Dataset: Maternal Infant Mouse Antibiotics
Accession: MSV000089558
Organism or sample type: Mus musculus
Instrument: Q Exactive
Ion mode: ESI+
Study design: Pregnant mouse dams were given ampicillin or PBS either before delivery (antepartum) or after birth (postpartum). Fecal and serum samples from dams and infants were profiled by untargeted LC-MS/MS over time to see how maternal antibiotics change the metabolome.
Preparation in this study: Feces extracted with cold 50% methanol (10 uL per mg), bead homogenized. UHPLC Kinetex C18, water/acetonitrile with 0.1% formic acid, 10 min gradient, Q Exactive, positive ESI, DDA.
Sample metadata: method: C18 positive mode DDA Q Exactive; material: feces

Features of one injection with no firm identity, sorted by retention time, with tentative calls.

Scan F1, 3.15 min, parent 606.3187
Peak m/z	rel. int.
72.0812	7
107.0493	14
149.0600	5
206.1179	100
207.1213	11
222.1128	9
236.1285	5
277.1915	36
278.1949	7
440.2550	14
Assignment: Tentative composition C34H44N3O7+. Estimated probability 0.62.
Chance of each structure for C34H43N3O7 [M+H]+: O=C(CCc1ccc(O)cc1)NCCCCN(CCCNC(=O)CCc1ccc(O)cc1)C(=O)CCc1ccc(O)c(O)c1 (in silico) (0.06) | O=C(CCc1ccc(O)c(O)c1)NCCCCN(CCCNC(=O)CCc1ccc(O)cc1)C(=O)CCc1ccc(O)cc1 (in silico) (0.04) | not listed (0.90)

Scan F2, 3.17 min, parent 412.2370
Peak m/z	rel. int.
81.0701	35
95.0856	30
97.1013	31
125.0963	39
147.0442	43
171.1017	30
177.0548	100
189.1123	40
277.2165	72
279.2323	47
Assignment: Tentative composition C18H38NO7S+. A better scan would help confirm this. Estimated probability 0.71.

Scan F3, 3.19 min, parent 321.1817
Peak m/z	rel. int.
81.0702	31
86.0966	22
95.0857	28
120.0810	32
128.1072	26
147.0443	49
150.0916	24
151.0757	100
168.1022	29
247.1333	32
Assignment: Likely formula C17H24N2O4 ([M+H]+, ion C17H25N2O4+). A better scan would help confirm this. Estimated probability 0.75.

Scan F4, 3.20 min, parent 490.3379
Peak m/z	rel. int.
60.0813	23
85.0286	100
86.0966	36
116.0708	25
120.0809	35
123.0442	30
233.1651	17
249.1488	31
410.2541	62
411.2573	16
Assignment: A weak lead: CAR 18:1;O4, C25H47NO8, [M+H]+. Estimated probability 0.89.

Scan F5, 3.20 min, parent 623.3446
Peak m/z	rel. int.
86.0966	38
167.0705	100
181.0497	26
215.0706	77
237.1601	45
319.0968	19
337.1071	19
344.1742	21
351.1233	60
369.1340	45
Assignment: Candidate ion formulas, none certain: C34H47N4O7+ 0.16. Fragments with one fitting formula: 167.0705 C9H11O3+, 86.0966 C5H12N+. Possible markers: 86.0966 (leucine or isoleucine immonium).

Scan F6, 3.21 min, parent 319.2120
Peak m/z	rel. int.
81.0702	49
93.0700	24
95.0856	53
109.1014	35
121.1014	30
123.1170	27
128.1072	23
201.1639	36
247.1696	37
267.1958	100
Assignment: Fragments with one fitting formula: 109.1014 C8H13+, 95.0856 C7H11+, 81.0702 C6H9+.

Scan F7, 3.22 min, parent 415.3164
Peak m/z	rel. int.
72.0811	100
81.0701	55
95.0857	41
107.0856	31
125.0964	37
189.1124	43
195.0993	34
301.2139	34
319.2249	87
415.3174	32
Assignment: Likely formula C22H42N2O5 ([M+H]+, ion C22H43N2O5+). A better scan would help confirm this. Estimated probability 0.80.

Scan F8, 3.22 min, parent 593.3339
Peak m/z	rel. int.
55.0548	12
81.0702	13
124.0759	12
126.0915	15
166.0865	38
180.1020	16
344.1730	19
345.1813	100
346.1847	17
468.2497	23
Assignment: Tentatively Urobilinogen, CCC1=C(C)C(Cc2[nH]c(Cc3[nH]c(CC4NC(=O)C(C)=C4CC)c(C)c3CCC(=O)O)c(CCC(=O)O)c2C)NC1=O (C33H44N4O6, [M+H]+). Likely class: Tetrapyrroles and derivatives. Estimated probability 0.53.
Chance of each structure for C33H44N4O6 [M+H]+: Urobilinogen, CCC1=C(C)C(Cc2[nH]c(Cc3[nH]c(CC4NC(=O)C(C)=C4CC)c(C)c3CCC(=O)O)c(CCC(=O)O)c2C)NC1=O (0.53) | not listed (0.47)
